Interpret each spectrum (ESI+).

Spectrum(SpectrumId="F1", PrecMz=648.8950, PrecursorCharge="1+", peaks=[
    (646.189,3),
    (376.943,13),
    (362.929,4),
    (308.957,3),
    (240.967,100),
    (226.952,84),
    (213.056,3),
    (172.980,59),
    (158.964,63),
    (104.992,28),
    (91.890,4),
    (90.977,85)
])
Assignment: Reads as inorganic or metal-containing ion. It comes off at 1.0 min.

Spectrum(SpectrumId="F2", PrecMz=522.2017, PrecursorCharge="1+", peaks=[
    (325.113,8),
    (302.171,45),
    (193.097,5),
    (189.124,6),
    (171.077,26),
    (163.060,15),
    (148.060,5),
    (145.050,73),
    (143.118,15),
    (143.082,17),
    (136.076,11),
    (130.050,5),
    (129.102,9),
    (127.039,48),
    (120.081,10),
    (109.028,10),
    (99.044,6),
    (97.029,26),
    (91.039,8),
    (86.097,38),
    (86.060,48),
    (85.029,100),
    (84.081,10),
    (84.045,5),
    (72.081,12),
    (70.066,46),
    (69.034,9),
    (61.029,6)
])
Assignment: Best ion formula, uncertain: C18H36NO16+. Likely class: Organooxygen compounds. It comes off at 1.1 min.
Possible structures for C18H32O16 [M+NH4]+ (probability): 0.10 Melezitose, OCC1OC(OC2C(O)C(CO)OC2(CO)OC2OC(CO)C(O)C(O)C2O)C(O)C(O)C1O | 0.90 other
Assigned peaks: 325.113 C12H21O10+ (loss of C6H15NO6) | 163.060 C6H11O5+ | 148.060 C5H10NO4+ | 145.050 C6H9O4+ | 136.076 C8H10NO+ | 130.050 C5H8NO3+ | 127.039 C6H7O3+ | 120.081 C8H10N+ | 109.028 C6H5O2+ | 99.044 C5H7O2+ | 97.029 C5H5O2+ | 91.039 C3H7O3+ | 86.097 C5H12N+ | 86.060 C4H8NO+ | 85.029 C4H5O2+ | 84.081 C5H10N+ | 84.045 C4H6NO+ | 72.081 C4H10N+ | 70.066 C4H8N+ | 69.034 C4H5O+ | 61.029 C2H5O2+

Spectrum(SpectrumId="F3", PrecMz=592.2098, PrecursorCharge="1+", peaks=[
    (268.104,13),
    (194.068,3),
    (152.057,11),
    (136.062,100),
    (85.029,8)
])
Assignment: Neutral losses: C12H20O10 to 268.104. Ranked ion formulas (unconfirmed): C22H34N5O14+, score 0.78. Top candidate: [M+H]+ of C22H33N5O14. If C22H34N5O14+: peaks explained: 268.104 C10H14N5O4+, 152.057 C5H6N5O+, 136.062 C5H6N5+, 85.029 C4H5O2+. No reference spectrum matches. It comes off at 1.5 min.

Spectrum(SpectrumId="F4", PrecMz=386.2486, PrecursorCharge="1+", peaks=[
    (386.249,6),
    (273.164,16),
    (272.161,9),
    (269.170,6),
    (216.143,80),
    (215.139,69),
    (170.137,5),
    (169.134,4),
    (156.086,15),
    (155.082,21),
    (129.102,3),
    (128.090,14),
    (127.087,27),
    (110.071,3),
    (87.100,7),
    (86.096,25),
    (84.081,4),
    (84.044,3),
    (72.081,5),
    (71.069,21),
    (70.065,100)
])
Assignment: C18H33N4O5+; most likely C18H32N4O5 as [M+H]+. No structure assigned. The selected precursor is its M+1 isotope peak. It comes off at 4.1 min.

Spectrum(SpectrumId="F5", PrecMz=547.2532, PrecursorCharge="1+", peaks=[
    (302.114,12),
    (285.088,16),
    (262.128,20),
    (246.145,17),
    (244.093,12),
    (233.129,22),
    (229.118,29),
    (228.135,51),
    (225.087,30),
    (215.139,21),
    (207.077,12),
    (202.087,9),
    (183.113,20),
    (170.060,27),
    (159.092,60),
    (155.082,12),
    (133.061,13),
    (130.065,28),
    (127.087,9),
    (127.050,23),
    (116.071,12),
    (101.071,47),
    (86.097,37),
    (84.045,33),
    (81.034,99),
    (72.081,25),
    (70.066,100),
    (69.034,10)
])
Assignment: C25H35N6O8+; most likely C25H34N6O8 as [M+H]+. No structure assigned. A better scan would help confirm this. It comes off at 4.6 min.
Possible structures for C25H34N6O8 [M+H]+ (probability): 0.16 CC(C)C(NC(=O)C(CCC(N)=O)NC(=O)C(CC(=O)O)NC(=O)C(N)Cc1c[nH]c2ccccc12)C(=O)O (in silico) | 0.84 other
Assigned peaks: 302.114 C15H16N3O4+ | 246.145 C10H20N3O4+ | 244.093 C9H14N3O5+ | 233.129 C13H17N2O2+ | 229.118 C10H17N2O4+ | 228.135 C10H18N3O3+ | 225.087 C10H13N2O4+ | 215.139 C10H19N2O3+ | 207.077 C10H11N2O3+ | 202.087 C12H12NO2+ | 183.113 C9H15N2O2+ | 170.060 C11H8NO+ | 159.092 C10H11N2+ | 155.082 C7H11N2O2+ | 133.061 C4H9N2O3+ | 130.065 C9H8N+ | 127.087 C6H11N2O+ | 127.050 C5H7N2O2+ | 116.071 C5H10NO2+ | 101.071 C4H9N2O+ | 86.097 C5H12N+ | 84.045 C4H6NO+ | 81.034 C5H5O+ | 72.081 C4H10N+ | 70.066 C4H8N+ | 69.034 C4H5O+

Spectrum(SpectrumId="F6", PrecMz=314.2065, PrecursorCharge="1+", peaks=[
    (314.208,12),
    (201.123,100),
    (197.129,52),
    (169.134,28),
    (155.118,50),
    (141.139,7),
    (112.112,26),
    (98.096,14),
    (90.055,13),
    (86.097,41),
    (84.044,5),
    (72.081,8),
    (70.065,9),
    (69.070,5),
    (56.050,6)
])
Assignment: C15H28N3O4+; most likely C15H27N3O4 as [M+H]+. No structure assigned. It comes off at 4.7 min.
Assigned peaks: 314.208 C15H28N3O4+ precursor | 201.123 C9H17N2O3+ (loss of C6H11NO) | 197.129 C10H17N2O2+ (loss of C5H11NO2) | 169.134 C9H17N2O+ (loss of C6H11NO3) | 155.118 C8H15N2O+ (loss of C7H13NO3) | 141.139 C8H17N2+ (loss of C7H11NO4) | 112.112 C7H14N+ | 98.096 C6H12N+ | 90.055 C3H8NO2+ | 86.097 C5H12N+ | 84.044 C4H6NO+ | 72.081 C4H10N+ | 70.065 C4H8N+ | 69.070 C5H9+ | 56.050 C3H6N+

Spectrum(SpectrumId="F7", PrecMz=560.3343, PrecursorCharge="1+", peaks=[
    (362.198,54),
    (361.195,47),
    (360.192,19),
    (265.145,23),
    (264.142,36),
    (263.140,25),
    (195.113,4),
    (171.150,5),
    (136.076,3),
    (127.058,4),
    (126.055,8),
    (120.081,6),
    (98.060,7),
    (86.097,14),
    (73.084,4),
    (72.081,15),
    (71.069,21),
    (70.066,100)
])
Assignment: Low-mass fragments fit 126.055 C6H8NO2+, 120.081 C8H10N+, 98.060 C5H8NO+, 86.097 C5H12N+, 72.081 C4H10N+, 70.066 C4H8N+. Often a marker: 70.066 (proline immonium); isomers are possible. No formula scored well. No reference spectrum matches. It comes off at 5.8 min.

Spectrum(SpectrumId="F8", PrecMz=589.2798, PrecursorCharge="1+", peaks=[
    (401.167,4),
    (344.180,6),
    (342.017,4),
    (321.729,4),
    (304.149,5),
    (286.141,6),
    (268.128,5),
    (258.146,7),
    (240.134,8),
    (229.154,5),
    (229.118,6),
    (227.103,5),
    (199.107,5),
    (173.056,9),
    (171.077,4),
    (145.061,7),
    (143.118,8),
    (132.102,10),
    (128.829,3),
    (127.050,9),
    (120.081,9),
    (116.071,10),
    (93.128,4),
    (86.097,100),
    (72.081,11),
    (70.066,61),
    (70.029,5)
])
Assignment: Low-mass fragments fit 173.056 C6H9N2O4+, 145.061 C5H9N2O3+, 143.118 C7H15N2O+, 132.102 C6H14NO2+, 127.050 C5H7N2O2+, 120.081 C8H10N+, 116.071 C5H10NO2+, 86.097 C5H12N+, 72.081 C4H10N+, 70.066 C4H8N+. Often a marker: 86.097 (leucine or isoleucine immonium), 70.066 (proline immonium); isomers are possible. No formula scored well. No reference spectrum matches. It comes off at 6.0 min.

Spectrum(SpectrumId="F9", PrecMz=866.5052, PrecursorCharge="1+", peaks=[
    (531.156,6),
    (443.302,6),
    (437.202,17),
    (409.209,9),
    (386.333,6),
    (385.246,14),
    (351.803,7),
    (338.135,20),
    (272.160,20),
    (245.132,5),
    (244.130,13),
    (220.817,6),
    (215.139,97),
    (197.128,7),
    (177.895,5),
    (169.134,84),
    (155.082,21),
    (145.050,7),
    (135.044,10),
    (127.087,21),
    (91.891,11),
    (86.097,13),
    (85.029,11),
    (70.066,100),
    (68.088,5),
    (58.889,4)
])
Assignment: Low-mass fragments fit 169.134 C9H17N2O+, 155.082 C7H11N2O2+, 127.087 C6H11N2O+, 86.097 C5H12N+, 85.029 C4H5O2+, 70.066 C4H8N+. Often a marker: 70.066 (proline immonium); isomers are possible. No formula scored well. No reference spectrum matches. It comes off at 7.0 min.

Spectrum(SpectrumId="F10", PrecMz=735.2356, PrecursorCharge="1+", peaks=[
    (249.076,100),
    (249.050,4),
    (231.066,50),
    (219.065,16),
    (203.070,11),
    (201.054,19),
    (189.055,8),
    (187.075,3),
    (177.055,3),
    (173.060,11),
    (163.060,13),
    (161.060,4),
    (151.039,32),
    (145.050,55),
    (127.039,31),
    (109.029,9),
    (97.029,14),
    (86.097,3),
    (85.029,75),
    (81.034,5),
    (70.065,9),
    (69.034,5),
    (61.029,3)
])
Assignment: Best ion formula, uncertain: C31H43O20+. It comes off at 7.2 min.
Assigned peaks: 249.076 C13H13O5+ | 231.066 C13H11O4+ | 219.065 C12H11O4+ | 203.070 C12H11O3+ | 201.054 C12H9O3+ | 189.055 C11H9O3+ | 173.060 C11H9O2+ | 163.060 C6H11O5+ | 161.060 C10H9O2+ | 151.039 C8H7O3+ | 145.050 C6H9O4+ | 127.039 C6H7O3+ | 109.029 C6H5O2+ | 97.029 C5H5O2+ | 85.029 C4H5O2+ | 81.034 C5H5O+ | 69.034 C4H5O+

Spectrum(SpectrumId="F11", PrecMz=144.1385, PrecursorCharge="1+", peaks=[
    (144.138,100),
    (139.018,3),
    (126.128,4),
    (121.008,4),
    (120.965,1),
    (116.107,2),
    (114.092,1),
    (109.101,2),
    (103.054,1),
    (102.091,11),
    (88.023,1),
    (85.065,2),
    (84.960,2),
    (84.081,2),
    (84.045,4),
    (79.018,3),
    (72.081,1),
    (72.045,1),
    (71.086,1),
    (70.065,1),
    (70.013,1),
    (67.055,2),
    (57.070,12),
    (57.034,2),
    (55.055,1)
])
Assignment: C8H18NO+; most likely C8H17NO as [M+H]+. No structure assigned. It comes off at 7.6 min.
Possible structures for C8H17NO [M+H]+ (probability): 0.26 Valpromide, CCCC(CCC)C(N)=O | 0.03 Valnoctamide, CCC(C)C(CC)C(N)=O | 0.03 2-ethylhexanamide, CCCCC(CC)C(N)=O | 0.03 Octanamide, CCCCCCCC(N)=O | 0.65 other
Assigned peaks: 144.138 C8H18NO+ precursor | 126.128 C8H16N+ (loss of H2O) | 116.107 C6H14NO+ (loss of C2H4) | 114.092 C6H12NO+ (loss of C2H6) | 109.101 C8H13+ (loss of H2O + NH3) | 102.091 C5H12NO+ (loss of C3H6) | 85.065 C5H9O+ (loss of C3H9N) | 84.081 C5H10N+ (loss of C3H8O) | 72.081 C4H10N+ (loss of C4H8O) | 72.045 C3H6NO+ (loss of C5H12) | 71.086 C5H11+ (loss of C3H7NO) | 70.065 C4H8N+ (loss of C4H10O) | 67.055 C5H7+ (loss of C3H11NO) | 57.070 C4H9+ (loss of C4H9NO) | 57.034 C3H5O+ (loss of C5H13N) | 55.055 C4H7+ (loss of C4H11NO)

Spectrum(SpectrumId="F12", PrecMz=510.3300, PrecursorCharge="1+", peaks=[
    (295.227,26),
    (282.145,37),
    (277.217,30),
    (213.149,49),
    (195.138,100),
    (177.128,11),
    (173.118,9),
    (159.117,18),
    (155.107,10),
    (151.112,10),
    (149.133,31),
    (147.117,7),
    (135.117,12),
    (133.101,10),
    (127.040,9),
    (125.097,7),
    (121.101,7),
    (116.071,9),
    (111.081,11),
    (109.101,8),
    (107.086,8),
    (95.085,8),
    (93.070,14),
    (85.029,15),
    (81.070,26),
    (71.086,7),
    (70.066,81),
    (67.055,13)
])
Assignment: Best ion formula, uncertain: C24H48NO10+. A better scan would help confirm this. It comes off at 8.0 min.
Assigned peaks: 277.217 C18H29O2+ | 213.149 C12H21O3+ | 195.138 C12H19O2+ | 177.128 C12H17O+ | 173.118 C9H17O3+ | 159.117 C12H15+ | 155.107 C9H15O2+ | 151.112 C10H15O+ | 149.133 C11H17+ | 147.117 C11H15+ | 135.117 C10H15+ | 133.101 C10H13+ | 127.040 C6H7O3+ | 125.097 C8H13O+ | 121.101 C9H13+ | 111.081 C7H11O+ | 109.101 C8H13+ | 107.086 C8H11+ | 95.085 C7H11+ | 93.070 C7H9+ | 85.029 C4H5O2+ | 81.070 C6H9+ | 71.086 C5H11+ | 67.055 C5H7+

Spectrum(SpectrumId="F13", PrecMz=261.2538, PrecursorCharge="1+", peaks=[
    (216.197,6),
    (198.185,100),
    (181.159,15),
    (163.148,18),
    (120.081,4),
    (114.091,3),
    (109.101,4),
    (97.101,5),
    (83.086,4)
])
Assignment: Best ion formula, uncertain: C14H33N2O2+. It comes off at 8.3 min.
Assigned peaks: 216.197 C12H26NO2+ (loss of C2H7N) | 198.185 C12H24NO+ (loss of C2H9NO) | 97.101 C7H13+ (loss of C7H20N2O2) | 83.086 C6H11+ (loss of C8H22N2O2)

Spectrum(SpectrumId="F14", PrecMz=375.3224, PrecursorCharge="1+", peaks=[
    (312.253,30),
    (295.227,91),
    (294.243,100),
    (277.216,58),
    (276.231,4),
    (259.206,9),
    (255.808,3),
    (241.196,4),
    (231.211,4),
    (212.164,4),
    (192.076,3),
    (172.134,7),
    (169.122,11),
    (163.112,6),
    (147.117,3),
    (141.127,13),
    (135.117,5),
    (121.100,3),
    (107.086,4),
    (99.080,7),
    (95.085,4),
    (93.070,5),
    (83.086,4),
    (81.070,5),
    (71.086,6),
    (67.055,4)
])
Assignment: Low-mass fragments fit 172.134 C9H18NO2+, 169.122 C10H17O2+, 163.112 C11H15O+, 141.127 C9H17O+, 135.117 C10H15+, 99.080 C6H11O+, 71.086 C5H11+. Ranked ion formulas (unconfirmed): C20H43N2O4+, score 0.29. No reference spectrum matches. It comes off at 9.0 min.

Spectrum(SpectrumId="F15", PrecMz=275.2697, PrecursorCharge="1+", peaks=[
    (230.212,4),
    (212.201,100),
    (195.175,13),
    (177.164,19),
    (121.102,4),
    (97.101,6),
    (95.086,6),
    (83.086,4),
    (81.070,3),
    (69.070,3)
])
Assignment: Low-mass fragments fit 97.101 C7H13+. Ranked ion formulas (unconfirmed): C15H35N2O2+, score 0.41. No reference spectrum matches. It comes off at 9.1 min.

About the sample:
Source: Bacteroides thetaiotaomicron
Acquired on: Q Exactive
Study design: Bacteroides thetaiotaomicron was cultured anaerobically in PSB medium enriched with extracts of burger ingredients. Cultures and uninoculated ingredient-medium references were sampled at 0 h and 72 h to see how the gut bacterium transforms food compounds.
Strain: VPI-5482
Medium: PSB
Method: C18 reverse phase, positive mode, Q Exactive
Treatment: Buns extract
Time: 0 h
Extract: C18 SPE, methanol-water (1:1)
Study: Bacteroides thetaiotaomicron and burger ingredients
